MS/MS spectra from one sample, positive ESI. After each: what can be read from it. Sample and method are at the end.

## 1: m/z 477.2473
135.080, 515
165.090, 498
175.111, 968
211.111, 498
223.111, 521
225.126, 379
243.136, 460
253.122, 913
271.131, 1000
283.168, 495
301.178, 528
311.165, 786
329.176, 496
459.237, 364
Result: Tentative composition C26H37O8+. The call may need more than this one scan. (p = 0.53). RT 178 s.
Assigned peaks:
- 135.080 C9H11O+
- 165.090 C10H13O2+
- 175.111 C12H15O+
- 211.111 C15H15O+
- 223.111 C16H15O+
- 225.126 C16H17O+
- 243.136 C16H19O2+
- 253.122 C17H17O2+
- 271.131 C17H19O3+
- 283.168 C19H23O2+
- 301.178 C19H25O3+
- 311.165 C20H23O3+
- 459.237 C26H35O7+ (loss of H2O)

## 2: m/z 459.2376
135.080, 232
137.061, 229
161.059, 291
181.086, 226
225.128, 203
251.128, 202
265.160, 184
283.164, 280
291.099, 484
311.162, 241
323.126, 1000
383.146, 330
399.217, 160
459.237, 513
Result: Neutral losses: C2H4O2 to 399.217. No formula scored well. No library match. RT 177 s.

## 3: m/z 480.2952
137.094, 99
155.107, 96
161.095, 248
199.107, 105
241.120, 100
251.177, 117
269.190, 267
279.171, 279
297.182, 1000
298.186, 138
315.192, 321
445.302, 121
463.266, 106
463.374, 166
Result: C26H42NO7+; most likely C26H38O7 as [M+NH4]+. No structure assigned. Some main peaks are unassigned, so the spectrum may be mixed. RT 174 s.

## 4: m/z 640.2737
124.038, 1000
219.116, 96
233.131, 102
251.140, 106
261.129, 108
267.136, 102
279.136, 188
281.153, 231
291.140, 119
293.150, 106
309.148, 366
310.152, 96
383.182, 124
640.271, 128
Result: Tentative composition C34H42NO11+. (p = 0.81). RT 171 s.
Assigned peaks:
- 124.038 C6H6NO2+
- 219.116 C17H15+
- 233.131 C18H17+
- 267.136 C18H19O2+
- 279.136 C19H19O2+
- 281.153 C19H21O2+
- 309.148 C20H21O3+
- 383.182 C23H27O5+
- 640.271 C34H42NO11+ precursor

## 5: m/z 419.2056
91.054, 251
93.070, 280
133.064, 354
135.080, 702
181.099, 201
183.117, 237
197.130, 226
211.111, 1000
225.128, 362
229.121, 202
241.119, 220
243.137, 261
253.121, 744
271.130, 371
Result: Fragments with one fitting formula: 93.070 C7H9+, 91.054 C7H7+. No formula scored well. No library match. RT 176 s.

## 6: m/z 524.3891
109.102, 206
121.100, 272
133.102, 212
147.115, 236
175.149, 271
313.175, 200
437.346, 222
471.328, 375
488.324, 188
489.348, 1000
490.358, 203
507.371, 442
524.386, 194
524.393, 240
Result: Fragments with one fitting formula: 147.115 C11H15+. No formula scored well. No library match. RT 179 s.

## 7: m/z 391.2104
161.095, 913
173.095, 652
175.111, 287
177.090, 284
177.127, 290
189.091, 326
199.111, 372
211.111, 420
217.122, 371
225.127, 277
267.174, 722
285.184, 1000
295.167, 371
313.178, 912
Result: C22H31O6+; most likely C22H30O6 as [M+H]+. No structure assigned. (p = 0.86). RT 153 s.
Assigned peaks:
- 161.095 C11H13O+
- 173.095 C12H13O+
- 175.111 C12H15O+
- 177.090 C11H13O2+
- 177.127 C12H17O+
- 189.091 C12H13O2+
- 199.111 C14H15O+
- 211.111 C15H15O+
- 217.122 C14H17O2+
- 225.127 C16H17O+
- 267.174 C19H23O+
- 285.184 C19H25O2+
- 295.167 C20H23O2+ (loss of C2H8O4)
- 313.178 C20H25O3+ (loss of C2H6O3)

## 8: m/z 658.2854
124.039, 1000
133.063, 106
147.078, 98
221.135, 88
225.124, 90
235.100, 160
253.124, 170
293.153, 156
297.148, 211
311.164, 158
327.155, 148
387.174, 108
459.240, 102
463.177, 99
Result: Tentative composition C35H40N5O8+. (p = 0.75). RT 162 s.
Assigned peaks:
- 124.039 C6H6NO2+
- 133.063 C7H7N3+•
- 293.153 C20H21O2+
- 297.148 C19H21O3+
- 311.164 C20H23O3+
- 327.155 C15H23N2O6+
- 463.177 C33H23N2O+

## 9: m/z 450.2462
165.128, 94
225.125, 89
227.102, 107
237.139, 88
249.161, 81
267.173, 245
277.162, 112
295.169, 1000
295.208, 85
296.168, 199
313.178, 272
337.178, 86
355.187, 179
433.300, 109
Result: Ion formula C24H36NO7+; adduct and structure open. Some main peaks are unassigned, so the spectrum may be mixed. RT 181 s.

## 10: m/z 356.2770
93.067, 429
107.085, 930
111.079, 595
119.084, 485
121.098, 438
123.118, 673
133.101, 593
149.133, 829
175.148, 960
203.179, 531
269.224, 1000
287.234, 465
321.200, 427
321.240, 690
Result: Neutral losses: H2O + NH3 to 321.240. Fragments with one fitting formula: 107.085 C8H11+. Tentative formulas, best first: C20H38NO4+ 0.23. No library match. RT 172 s.

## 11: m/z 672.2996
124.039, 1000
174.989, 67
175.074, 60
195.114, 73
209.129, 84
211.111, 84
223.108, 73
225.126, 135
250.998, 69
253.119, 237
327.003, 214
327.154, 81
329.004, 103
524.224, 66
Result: Tentative composition C35H46NO12+. A better scan would help confirm this. (p = 0.72). RT 175 s.
Assigned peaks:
- 175.074 C11H11O2+
- 211.111 C15H15O+
- 225.126 C16H17O+
- 524.224 C29H34NO8+

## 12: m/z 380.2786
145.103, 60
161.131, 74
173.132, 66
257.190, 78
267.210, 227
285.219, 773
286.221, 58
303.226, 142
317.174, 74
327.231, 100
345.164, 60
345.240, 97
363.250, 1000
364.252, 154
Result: C22H38NO4+; most likely C22H34O4 as [M+NH4]+. No structure assigned. Likely class: Prenol lipids. (p = 0.82). RT 175 s.
Assigned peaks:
- 173.132 C13H17+
- 267.210 C20H27+
- 285.219 C20H29O+ (loss of C2H9NO3)
- 327.231 C22H31O2+ (loss of 2 H2O + NH3)
- 345.240 C22H33O3+ (loss of H2O + NH3)
- 363.250 C22H35O4+ (loss of NH3)

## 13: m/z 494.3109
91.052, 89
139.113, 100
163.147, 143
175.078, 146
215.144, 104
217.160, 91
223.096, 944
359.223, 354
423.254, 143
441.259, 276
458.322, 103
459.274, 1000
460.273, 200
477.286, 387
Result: Neutral losses: H2O + NH3 to 459.274. Fragments with one fitting formula: 163.147 C12H19+. No formula scored well. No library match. RT 159 s.

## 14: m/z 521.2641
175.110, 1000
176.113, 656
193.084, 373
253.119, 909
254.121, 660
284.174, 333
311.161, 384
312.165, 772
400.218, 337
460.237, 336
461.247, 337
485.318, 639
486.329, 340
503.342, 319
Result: Tentative composition C28H39O9+. What was isolated is the M+2 isotope of that ion. RT 181 s.

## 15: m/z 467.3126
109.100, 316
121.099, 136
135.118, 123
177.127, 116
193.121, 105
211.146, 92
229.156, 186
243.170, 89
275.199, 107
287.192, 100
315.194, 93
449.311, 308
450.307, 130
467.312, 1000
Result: Tentative composition C30H43O4+. May be an in-source fragment. RT 164 s.

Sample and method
Species: Euphorbia myrsinites
MS platform: Maxis II q-TOF
Preparation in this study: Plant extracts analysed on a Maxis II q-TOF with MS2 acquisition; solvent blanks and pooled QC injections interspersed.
Dataset: Various plant parts
Tags: Euphorbia, LC-MS
Repository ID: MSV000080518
